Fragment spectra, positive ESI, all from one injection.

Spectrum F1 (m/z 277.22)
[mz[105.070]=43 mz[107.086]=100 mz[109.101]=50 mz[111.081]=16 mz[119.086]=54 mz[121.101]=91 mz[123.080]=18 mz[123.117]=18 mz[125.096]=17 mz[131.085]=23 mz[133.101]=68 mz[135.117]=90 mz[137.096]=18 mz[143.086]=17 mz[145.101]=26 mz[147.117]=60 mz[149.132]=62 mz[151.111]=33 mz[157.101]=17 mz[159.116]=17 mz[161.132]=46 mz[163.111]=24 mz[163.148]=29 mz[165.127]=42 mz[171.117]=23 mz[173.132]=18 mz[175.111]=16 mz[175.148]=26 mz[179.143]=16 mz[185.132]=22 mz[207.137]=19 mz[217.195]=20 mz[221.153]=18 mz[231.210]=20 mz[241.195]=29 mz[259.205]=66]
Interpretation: No annotation. tR 4.7 min.

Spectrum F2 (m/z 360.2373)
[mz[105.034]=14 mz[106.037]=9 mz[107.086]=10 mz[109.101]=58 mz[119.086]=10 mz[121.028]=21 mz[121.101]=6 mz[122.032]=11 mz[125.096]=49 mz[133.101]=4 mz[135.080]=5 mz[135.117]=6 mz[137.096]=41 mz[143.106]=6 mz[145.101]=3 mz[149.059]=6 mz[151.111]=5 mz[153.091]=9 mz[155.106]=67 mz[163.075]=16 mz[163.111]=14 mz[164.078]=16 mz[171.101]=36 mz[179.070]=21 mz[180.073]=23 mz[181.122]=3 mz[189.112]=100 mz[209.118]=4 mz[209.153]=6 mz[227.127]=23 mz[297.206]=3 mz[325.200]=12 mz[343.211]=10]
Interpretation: By mass alone: 155.106 C9H15O2+, 143.106 C8H15O2+, 137.096 C9H13O+, 135.117 C10H15+, 135.080 C9H11O+, 125.096 C8H13O+, 119.086 C9H11+, 109.101 C8H13+, 107.086 C8H11+. tR 4.7 min.

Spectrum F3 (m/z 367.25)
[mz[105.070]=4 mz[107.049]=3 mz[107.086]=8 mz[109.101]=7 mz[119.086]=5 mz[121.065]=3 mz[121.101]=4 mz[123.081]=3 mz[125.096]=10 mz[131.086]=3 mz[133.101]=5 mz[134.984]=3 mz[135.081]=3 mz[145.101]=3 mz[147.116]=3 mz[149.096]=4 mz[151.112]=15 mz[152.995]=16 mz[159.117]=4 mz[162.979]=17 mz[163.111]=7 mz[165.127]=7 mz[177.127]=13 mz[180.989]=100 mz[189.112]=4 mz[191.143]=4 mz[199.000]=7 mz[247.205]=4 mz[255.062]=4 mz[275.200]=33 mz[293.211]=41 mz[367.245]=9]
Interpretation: By mass alone: 165.127 C11H17O+, 151.112 C10H15O+, 125.096 C8H13O+, 119.086 C9H11+, 109.101 C8H13+, 107.086 C8H11+. tR 4.8 min.

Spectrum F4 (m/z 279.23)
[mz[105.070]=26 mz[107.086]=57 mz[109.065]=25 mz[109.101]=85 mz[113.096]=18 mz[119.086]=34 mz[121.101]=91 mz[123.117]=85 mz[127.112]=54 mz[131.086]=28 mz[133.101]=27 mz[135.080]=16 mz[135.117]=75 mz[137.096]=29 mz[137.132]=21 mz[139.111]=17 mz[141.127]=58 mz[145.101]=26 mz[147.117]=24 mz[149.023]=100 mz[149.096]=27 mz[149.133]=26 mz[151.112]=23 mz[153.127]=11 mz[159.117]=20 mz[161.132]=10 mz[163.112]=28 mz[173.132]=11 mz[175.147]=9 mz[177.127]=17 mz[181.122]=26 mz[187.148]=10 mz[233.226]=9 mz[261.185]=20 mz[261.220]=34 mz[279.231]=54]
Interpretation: By mass alone: 163.112 C11H15O+, 161.132 C12H17+, 153.127 C10H17O+, 151.112 C10H15O+, 149.133 C11H17+, 149.096 C10H13O+, 147.117 C11H15+, 141.127 C9H17O+, 137.132 C10H17+, 137.096 C9H13O+, 135.117 C10H15+, 127.112 C8H15O+, 123.117 C9H15+, 113.096 C7H13O+, 109.065 C7H9O+, 107.086 C8H11+. tR 4.8 min.

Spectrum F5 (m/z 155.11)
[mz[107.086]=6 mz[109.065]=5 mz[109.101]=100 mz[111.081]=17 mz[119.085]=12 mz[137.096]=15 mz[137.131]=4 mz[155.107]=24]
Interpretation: Unknown. tR 4.8 min.

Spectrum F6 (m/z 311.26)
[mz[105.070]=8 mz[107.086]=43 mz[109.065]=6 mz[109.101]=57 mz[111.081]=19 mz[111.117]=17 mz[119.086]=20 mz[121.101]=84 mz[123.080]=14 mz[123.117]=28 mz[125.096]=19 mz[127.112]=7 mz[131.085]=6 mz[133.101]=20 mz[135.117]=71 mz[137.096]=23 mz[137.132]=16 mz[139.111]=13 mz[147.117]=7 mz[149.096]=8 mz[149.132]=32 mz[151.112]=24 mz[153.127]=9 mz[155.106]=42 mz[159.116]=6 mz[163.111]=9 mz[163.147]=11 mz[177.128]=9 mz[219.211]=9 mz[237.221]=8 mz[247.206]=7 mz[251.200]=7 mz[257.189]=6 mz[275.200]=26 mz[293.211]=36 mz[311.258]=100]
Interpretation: By mass alone: 153.127 C10H17O+, 125.096 C8H13O+, 123.117 C9H15+, 123.080 C8H11O+, 111.117 C8H15+, 111.081 C7H11O+, 109.101 C8H13+, 109.065 C7H9O+, 107.086 C8H11+, 105.070 C8H9+. tR 4.9 min.

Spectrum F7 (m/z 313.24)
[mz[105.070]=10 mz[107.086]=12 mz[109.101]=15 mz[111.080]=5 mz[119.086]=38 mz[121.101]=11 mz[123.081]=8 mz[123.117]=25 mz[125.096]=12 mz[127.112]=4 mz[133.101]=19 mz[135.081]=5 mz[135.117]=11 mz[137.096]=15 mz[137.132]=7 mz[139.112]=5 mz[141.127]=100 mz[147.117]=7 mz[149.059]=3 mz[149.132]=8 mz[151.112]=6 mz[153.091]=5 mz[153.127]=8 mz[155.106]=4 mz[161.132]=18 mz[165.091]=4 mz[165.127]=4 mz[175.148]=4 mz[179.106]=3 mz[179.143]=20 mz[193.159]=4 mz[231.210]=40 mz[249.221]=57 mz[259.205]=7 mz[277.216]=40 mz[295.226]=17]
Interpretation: By mass alone: 149.132 C11H17+, 137.132 C10H17+, 135.117 C10H15+, 123.117 C9H15+, 111.080 C7H11O+, 109.101 C8H13+, 107.086 C8H11+, 105.070 C8H9+. tR 4.9 min.

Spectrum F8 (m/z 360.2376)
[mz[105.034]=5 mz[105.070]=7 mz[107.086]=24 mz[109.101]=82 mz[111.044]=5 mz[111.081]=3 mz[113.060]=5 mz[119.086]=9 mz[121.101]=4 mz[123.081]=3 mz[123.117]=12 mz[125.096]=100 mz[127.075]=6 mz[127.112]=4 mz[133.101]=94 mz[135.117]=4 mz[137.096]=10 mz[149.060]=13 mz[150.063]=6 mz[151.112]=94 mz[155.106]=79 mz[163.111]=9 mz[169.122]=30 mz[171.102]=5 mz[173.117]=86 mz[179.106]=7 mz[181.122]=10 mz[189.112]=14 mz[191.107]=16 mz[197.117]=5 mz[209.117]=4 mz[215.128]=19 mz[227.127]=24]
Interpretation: By mass alone: 173.117 C9H17O3+, 171.102 C9H15O3+, 169.122 C10H17O2+, 155.106 C9H15O2+, 151.112 C10H15O+, 137.096 C9H13O+, 127.075 C7H11O2+, 125.096 C8H13O+, 123.117 C9H15+, 119.086 C9H11+, 109.101 C8H13+, 107.086 C8H11+, 105.070 C8H9+. tR 4.9 min.

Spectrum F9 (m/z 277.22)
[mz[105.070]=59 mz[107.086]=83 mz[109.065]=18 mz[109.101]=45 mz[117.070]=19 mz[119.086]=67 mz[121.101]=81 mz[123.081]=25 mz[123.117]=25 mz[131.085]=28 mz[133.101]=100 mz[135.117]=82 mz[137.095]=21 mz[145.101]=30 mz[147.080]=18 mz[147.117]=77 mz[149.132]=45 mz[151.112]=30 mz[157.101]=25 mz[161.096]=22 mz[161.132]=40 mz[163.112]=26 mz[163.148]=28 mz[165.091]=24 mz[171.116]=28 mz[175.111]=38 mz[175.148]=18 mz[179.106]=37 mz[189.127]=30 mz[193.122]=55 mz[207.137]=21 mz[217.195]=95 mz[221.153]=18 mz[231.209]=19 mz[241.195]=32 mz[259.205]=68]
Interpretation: Unassigned. tR 5.0 min.

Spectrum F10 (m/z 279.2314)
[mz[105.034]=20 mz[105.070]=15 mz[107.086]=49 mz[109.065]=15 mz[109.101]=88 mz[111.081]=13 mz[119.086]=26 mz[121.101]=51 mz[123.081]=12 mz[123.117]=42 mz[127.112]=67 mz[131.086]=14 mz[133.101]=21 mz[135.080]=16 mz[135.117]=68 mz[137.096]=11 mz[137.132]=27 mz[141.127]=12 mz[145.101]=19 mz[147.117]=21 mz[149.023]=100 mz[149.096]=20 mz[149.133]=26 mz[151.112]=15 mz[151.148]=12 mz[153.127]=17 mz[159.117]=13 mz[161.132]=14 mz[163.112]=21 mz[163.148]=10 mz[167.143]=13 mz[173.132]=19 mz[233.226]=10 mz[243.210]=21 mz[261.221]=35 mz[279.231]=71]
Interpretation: By mass alone: 167.143 C11H19O+, 163.148 C12H19+, 163.112 C11H15O+, 161.132 C12H17+, 151.148 C11H19+, 151.112 C10H15O+, 149.133 C11H17+, 149.096 C10H13O+, 147.117 C11H15+, 141.127 C9H17O+, 137.132 C10H17+, 137.096 C9H13O+, 135.117 C10H15+, 135.080 C9H11O+, 127.112 C8H15O+, 123.117 C9H15+, 123.081 C8H11O+, 119.086 C9H11+, 111.081 C7H11O+, 109.101 C8H13+, 109.065 C7H9O+, 107.086 C8H11+, 105.070 C8H9+. tR 5.0 min.

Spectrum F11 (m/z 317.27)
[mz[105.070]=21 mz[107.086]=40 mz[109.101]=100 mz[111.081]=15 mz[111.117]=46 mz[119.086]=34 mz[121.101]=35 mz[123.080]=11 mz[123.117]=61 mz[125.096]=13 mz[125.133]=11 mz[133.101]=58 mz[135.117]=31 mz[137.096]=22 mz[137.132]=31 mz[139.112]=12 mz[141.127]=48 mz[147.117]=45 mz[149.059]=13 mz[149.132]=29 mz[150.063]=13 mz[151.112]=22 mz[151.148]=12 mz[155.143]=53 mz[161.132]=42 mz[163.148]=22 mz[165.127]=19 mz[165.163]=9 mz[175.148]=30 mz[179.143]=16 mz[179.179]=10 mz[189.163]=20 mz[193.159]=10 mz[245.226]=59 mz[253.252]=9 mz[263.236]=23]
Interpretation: By mass alone: 155.143 C10H19O+, 141.127 C9H17O+, 125.133 C9H17+, 111.117 C8H15+, 111.081 C7H11O+, 109.101 C8H13+, 107.086 C8H11+, 105.070 C8H9+. tR 5.1 min.

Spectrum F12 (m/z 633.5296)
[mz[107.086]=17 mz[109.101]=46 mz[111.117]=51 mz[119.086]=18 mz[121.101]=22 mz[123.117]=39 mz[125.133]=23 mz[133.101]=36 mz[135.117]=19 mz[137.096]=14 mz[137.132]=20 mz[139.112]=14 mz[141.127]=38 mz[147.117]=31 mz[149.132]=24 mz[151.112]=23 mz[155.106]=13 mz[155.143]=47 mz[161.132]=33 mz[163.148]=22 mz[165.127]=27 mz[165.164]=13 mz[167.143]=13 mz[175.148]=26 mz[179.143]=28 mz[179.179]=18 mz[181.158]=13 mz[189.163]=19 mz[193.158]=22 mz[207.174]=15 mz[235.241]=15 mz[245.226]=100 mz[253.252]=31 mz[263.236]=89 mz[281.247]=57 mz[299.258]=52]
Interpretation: By mass alone: 165.164 C12H21+, 165.127 C11H17O+, 163.148 C12H19+, 161.132 C12H17+, 155.143 C10H19O+, 155.106 C9H15O2+, 151.112 C10H15O+, 149.132 C11H17+, 147.117 C11H15+, 141.127 C9H17O+, 139.112 C9H15O+, 137.132 C10H17+, 135.117 C10H15+, 125.133 C9H17+, 123.117 C9H15+, 119.086 C9H11+, 111.117 C8H15+, 109.101 C8H13+, 107.086 C8H11+. tR 5.1 min.

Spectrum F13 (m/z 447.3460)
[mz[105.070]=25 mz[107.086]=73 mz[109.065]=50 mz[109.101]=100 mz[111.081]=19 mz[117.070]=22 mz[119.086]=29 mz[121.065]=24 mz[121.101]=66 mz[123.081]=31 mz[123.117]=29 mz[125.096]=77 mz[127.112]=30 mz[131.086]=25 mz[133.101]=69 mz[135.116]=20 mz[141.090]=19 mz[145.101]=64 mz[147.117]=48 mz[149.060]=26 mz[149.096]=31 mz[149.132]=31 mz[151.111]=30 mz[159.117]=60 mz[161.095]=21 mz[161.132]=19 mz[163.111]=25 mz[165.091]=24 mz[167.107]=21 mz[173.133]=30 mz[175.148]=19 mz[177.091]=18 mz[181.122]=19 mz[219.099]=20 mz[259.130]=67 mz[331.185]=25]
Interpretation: By mass alone: 173.133 C13H17+, 161.132 C12H17+, 159.117 C12H15+, 149.132 C11H17+, 147.117 C11H15+, 145.101 C11H13+, 135.116 C10H15+, 131.086 C10H11+, 127.112 C8H15O+, 125.096 C8H13O+, 123.117 C9H15+, 123.081 C8H11O+, 121.065 C8H9O+, 119.086 C9H11+, 117.070 C9H9+, 111.081 C7H11O+, 109.101 C8H13+, 109.065 C7H9O+, 107.086 C8H11+, 105.070 C8H9+. tR 5.1 min.

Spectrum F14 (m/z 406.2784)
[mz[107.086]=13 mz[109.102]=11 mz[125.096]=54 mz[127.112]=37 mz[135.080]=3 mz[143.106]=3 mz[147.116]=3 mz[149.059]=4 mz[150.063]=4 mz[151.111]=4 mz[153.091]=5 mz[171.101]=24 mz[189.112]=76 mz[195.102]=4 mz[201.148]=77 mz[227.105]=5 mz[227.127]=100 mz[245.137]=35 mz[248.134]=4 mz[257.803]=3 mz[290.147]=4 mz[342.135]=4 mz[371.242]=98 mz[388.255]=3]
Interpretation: By mass alone: 127.112 C8H15O+, 125.096 C8H13O+, 109.102 C8H13+, 107.086 C8H11+. tR 5.1 min.

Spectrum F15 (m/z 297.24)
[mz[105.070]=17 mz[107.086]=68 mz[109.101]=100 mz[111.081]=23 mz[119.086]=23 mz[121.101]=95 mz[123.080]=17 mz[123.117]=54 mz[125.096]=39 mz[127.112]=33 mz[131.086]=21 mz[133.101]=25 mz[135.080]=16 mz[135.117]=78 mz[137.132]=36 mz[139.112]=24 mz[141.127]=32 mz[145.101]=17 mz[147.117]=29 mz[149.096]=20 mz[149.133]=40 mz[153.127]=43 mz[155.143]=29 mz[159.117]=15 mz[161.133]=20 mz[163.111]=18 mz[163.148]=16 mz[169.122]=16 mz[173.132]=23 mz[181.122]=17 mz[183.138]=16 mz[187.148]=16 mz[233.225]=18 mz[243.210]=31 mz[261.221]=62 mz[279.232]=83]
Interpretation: Unknown. tR 5.1 min.

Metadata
The study covers: Homo sapiens, Felis catus
Instrument: qExactive
Sample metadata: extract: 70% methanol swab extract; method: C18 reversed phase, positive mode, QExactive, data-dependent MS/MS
Data set: Fermentation Festival Samples GNPS
Keywords: Fermentation
